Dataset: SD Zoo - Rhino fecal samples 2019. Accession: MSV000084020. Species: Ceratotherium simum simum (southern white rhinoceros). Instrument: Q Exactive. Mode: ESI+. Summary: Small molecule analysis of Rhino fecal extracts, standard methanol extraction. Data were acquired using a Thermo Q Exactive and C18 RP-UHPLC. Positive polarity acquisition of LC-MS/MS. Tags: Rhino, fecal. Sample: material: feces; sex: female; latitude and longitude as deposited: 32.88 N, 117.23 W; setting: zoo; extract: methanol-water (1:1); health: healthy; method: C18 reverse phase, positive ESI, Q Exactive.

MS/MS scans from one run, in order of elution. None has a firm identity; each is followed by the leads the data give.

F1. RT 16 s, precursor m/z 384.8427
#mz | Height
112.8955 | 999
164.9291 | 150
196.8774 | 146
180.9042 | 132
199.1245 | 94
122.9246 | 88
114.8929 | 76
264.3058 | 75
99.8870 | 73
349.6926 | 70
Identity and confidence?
Reads as inorganic or metal-containing ion.

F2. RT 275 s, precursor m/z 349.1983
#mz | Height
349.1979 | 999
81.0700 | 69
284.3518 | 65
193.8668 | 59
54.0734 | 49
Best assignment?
Ion formula probably C18H30NaO5+. This scan alone may not settle the call.

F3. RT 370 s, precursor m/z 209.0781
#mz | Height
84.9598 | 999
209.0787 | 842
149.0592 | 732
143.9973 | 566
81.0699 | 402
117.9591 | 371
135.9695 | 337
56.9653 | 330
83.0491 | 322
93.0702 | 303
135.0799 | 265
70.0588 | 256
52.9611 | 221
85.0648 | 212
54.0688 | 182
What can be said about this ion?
Ion formula probably C9H14NaO4+. May be an in-source fragment.

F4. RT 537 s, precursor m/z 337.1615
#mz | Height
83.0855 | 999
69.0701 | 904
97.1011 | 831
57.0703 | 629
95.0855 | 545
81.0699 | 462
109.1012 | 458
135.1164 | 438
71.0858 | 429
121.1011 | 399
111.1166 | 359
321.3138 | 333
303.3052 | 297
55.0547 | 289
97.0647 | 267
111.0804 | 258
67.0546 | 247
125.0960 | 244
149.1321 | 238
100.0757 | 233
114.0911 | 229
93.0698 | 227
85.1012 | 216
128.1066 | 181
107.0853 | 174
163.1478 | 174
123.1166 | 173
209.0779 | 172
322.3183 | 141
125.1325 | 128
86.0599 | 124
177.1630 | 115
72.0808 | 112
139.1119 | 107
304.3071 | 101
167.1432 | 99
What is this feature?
Ion formula probably C16H26NaO6+. The call may need more than this one scan.
Fragment ions: 209.0779 C9H14NaO4+; 177.1630 C13H21+; 167.1432 C11H19O+; 163.1478 C12H19+; 149.1321 C11H17+; 139.1119 C9H15O+; 135.1164 C10H15+; 125.1325 C9H17+; 125.0960 C8H13O+; 123.1166 C9H15+; 121.1011 C9H13+; 111.1166 C8H15+; 111.0804 C7H11O+; 109.1012 C8H13+; 107.0853 C8H11+; 97.1011 C7H13+; 97.0647 C6H9O+; 95.0855 C7H11+; 93.0698 C7H9+; 85.1012 C6H13+; 83.0855 C6H11+; 81.0699 C6H9+; 71.0858 C5H11+; 69.0701 C5H9+; 67.0546 C5H7+; 57.0703 C4H9+; 55.0547 C4H7+

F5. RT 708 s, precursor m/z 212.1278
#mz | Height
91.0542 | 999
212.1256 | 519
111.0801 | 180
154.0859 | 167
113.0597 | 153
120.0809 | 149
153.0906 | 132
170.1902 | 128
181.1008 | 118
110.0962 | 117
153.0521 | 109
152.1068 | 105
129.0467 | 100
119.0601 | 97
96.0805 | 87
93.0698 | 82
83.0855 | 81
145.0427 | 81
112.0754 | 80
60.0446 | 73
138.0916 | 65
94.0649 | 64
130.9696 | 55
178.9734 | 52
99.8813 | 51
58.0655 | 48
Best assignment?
Ranked ion formulas (unconfirmed): C11H18NO3+ 0.56. Top candidate: [M+H]+ of C11H17NO3. Assuming C11H18NO3+: fragments: 154.0859 C8H12NO2+, 153.0906 C9H13O2+, 152.1068 C9H14NO+, 138.0916 C8H12NO+, 120.0809 C8H10N+, 113.0597 C6H9O2+, 112.0754 C6H10NO+, 111.0801 C7H11O+, 110.0962 C7H12N+, 96.0805 C6H10N+, 94.0649 C6H8N+, 93.0698 C7H9+, 91.0542 C7H7+, 83.0855 C6H11+, 60.0446 C2H6NO+, 58.0655 C3H8N+. Losses from the precursor: C2H4O2 to 152.1068.
